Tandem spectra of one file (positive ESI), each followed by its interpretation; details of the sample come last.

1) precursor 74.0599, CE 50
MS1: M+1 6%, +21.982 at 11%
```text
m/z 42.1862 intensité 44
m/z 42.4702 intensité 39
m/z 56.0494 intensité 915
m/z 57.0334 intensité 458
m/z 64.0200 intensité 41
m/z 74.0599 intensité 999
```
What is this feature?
Ion formula C3H8NO+; adduct and structure open. Possibly formed in the source. RT = 813 s.
Assigned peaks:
- 74.0599: C3H8NO+ (precursor)
- 57.0334: C3H5O+ loss of NH3
- 56.0494: C3H6N+ loss of H2O

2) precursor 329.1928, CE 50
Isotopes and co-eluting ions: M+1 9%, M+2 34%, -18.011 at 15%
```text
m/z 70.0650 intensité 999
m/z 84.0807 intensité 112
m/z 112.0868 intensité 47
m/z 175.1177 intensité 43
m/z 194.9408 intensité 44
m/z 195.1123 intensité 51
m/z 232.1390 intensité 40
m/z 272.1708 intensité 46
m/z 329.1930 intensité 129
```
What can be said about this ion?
[M+H]+ of C13H24N6O4; a weak lead is Pro-Arg-Gly, NC(N)=NCCCC(NC(=O)C1CCCN1)C(=O)NCC(=O)O or something close to it. Likely class: Polypeptides. RT = 814 s.
Assigned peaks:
- 329.1930: C13H25N6O4+ (precursor)
- 272.1708: C11H22N5O3+ loss of C2H3NO
- 195.1123: C10H15N2O2+
- 112.0868: C5H10N3+
- 84.0807: C5H10N+
- 70.0650: C4H8N+
Candidates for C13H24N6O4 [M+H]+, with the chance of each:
- Pro-Arg-Gly, NC(N)=NCCCC(NC(=O)C1CCCN1)C(=O)NCC(=O)O 0.67
- something else 0.33

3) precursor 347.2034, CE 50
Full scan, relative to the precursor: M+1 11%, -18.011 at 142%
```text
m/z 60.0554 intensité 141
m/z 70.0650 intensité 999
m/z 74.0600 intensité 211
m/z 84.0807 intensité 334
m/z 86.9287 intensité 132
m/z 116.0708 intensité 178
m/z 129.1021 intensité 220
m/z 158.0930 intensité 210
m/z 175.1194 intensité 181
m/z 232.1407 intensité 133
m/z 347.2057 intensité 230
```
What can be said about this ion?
Likely formula C13H26N6O5 ([M+H]+, ion C13H27N6O5+). RT = 814 s.
Assigned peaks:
- 347.2057: C13H27N6O5+ (precursor)
- 232.1407: C8H18N5O3+
- 175.1194: C6H15N4O2+
- 158.0930: C6H12N3O2+
- 129.1021: C6H13N2O+
- 116.0708: C5H10NO2+
- 84.0807: C5H10N+
- 74.0600: C3H8NO+
- 70.0650: C4H8N+

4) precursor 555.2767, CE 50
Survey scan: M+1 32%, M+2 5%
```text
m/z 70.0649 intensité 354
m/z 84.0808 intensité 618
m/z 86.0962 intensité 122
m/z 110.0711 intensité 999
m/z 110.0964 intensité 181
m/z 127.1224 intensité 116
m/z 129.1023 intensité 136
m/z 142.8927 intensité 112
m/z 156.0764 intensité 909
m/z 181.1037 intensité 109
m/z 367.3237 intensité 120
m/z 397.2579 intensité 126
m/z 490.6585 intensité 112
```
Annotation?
Fragments with one fitting formula: 156.0764 C6H10N3O2+, 129.1023 C6H13N2O+, 110.0964 C7H12N+, 110.0711 C5H8N3+, 86.0962 C5H12N+, 84.0808 C5H10N+, 70.0649 C4H8N+. Commonly read as 110.0711 (histidine immonium), 84.0808 (lysine or pipecolate immonium), 70.0649 (proline immonium), though other structures fit. Tentative formulas, best first: C24H39N6O9+ (79% of fragment height). RT = 814 s

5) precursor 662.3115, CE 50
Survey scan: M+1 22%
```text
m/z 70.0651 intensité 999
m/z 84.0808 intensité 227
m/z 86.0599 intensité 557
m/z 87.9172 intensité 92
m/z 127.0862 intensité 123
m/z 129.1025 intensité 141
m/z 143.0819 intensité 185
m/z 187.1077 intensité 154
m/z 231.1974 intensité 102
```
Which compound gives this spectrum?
Fragments with one fitting formula: 129.1025 C6H13N2O+, 127.0862 C6H11N2O+, 86.0599 C4H8NO+, 84.0808 C5H10N+, 70.0651 C4H8N+. Commonly read as 84.0808 (lysine or pipecolate immonium), 70.0651 (proline immonium), though other structures fit. RT = 814 s

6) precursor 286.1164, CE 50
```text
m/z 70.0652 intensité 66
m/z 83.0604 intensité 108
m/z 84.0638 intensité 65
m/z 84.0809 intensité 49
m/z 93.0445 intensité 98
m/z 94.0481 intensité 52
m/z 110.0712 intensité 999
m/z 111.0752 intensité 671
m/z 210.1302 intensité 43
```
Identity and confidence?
[M+K]+ of C10H21N3O4; a weak lead is Thr-Lys, CC(O)C(N)C(=O)NC(CCCCN)C(=O)O or something close to it. Likely class: Carboxylic acids and derivatives. This ion alone may not settle the call. The spectrum may be mixed. RT = 814 s.
Assigned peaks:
- 110.0712: C5H8N3+
- 93.0445: C5H5N2+
- 84.0809: C5H10N+
- 83.0604: C4H7N2+
- 70.0652: C4H8N+

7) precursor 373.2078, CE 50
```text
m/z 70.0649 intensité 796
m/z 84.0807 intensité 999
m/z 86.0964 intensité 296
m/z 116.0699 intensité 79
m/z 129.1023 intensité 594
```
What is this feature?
Tentative composition C16H29N4O6+. RT = 815 s.
Assigned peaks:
- 129.1023: C6H13N2O+
- 116.0699: C5H10NO2+
- 86.0964: C5H12N+
- 84.0807: C5H10N+
- 70.0649: C4H8N+

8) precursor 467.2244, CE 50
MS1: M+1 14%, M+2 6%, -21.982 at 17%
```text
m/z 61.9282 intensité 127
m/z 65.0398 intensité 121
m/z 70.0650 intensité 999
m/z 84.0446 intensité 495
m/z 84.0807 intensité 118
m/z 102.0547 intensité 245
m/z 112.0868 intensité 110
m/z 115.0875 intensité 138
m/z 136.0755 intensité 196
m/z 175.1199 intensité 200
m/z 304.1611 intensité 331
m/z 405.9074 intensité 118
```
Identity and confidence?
[M+H]+ of C20H30N6O7; a weak lead is Arg-Glu-Tyr, NC(N)=NCCCC(N)C(=O)NC(CCC(=O)O)C(=O)NC(Cc1ccc(O)cc1)C(=O)O or something close to it. Likely class: Polypeptides. RT = 816 s.
Assigned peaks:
- 304.1611: C11H22N5O5+
- 136.0755: C8H10NO+
- 115.0875: C5H11N2O+
- 112.0868: C5H10N3+
- 102.0547: C4H8NO2+
- 84.0807: C5H10N+
- 84.0446: C4H6NO+
- 70.0650: C4H8N+
Candidates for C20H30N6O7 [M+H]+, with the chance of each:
- Arg-Glu-Tyr, NC(N)=NCCCC(N)C(=O)NC(CCC(=O)O)C(=O)NC(Cc1ccc(O)cc1)C(=O)O 0.23
- Glu-Arg-Tyr, NC(N)=NCCCC(NC(=O)C(N)CCC(=O)O)C(=O)NC(Cc1ccc(O)cc1)C(=O)O 0.03
- something else 0.74

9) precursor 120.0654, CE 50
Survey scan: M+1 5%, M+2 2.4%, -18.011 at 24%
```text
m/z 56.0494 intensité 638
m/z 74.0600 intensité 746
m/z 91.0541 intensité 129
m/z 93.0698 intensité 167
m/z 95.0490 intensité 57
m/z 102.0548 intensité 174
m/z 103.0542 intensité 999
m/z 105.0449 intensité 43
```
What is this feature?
Ion formula C4H10NO3+; adduct and structure open. Likely class: Carboxylic acids and derivatives. RT = 817 s.
Assigned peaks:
- 102.0548: C4H8NO2+ loss of H2O
- 74.0600: C3H8NO+ loss of CH2O2
- 56.0494: C3H6N+ loss of CH2O2 + H2O

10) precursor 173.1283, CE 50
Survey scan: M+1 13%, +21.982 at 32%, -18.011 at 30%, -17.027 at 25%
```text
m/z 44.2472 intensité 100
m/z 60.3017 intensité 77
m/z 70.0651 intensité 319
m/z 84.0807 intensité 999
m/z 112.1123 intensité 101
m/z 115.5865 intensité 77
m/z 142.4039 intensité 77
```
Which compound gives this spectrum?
Likely formula C8H16N2O2 ([M+H]+, ion C8H17N2O2+). RT = 817 s.
Assigned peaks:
- 112.1123: C7H14N+ loss of CH3NO2
- 84.0807: C5H10N+ loss of C3H7NO2
- 70.0651: C4H8N+

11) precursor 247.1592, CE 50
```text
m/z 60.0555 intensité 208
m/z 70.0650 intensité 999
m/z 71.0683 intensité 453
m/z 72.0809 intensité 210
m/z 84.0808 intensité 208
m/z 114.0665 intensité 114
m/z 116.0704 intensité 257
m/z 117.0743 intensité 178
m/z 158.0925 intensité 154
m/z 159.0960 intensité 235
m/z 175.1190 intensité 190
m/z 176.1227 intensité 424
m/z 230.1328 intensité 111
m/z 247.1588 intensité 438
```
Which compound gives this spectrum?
Likely formula C9H19N5O3 ([M+H]+, ion C9H20N5O3+). The selected precursor is its M+1 isotope peak. RT = 817 s

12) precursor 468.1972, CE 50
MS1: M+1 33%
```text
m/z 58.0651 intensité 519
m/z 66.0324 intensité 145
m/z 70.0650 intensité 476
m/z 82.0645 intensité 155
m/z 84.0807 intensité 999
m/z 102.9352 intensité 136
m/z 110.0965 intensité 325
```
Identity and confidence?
Tentative formulas, best first: C21H30N3O9+ (72% of fragment height). If right, neutral C21H29N3O9, [M+H]+. Under C21H30N3O9+: assigned ions: 110.0965 C7H12N+, 84.0807 C5H10N+, 82.0645 C5H8N+, 70.0650 C4H8N+, 58.0651 C3H8N+. RT = 817 s

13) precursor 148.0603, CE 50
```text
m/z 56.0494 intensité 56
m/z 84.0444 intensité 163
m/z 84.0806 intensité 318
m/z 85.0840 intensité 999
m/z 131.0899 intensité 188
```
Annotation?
Ion formula C5H10NO4+; adduct and structure open. Possibly formed in the source. Some main peaks are unassigned, so the spectrum may be mixed. The spectrum may be mixed. RT = 817 s

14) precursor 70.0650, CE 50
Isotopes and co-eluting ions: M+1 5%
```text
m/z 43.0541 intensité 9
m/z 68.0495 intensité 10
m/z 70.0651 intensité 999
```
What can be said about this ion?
Ion formula C4H8N+; adduct and structure open. Possibly formed in the source. RT = 818 s

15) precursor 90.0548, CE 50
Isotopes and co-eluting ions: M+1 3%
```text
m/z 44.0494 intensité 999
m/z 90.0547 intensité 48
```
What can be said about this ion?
Likely formula C3H7NO2 ([M+H]+, ion C3H8NO2+). A better scan would help confirm this. RT = 818 s.
Assigned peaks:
- 90.0547: C3H8NO2+ (precursor)
- 44.0494: C2H6N+ loss of CH2O2
Candidates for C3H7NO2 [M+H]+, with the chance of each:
- Alanine, CC(N)C(=O)O 0.30
- something else 0.70

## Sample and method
MS platform: Thermo Orbitrap Exploris 240
Run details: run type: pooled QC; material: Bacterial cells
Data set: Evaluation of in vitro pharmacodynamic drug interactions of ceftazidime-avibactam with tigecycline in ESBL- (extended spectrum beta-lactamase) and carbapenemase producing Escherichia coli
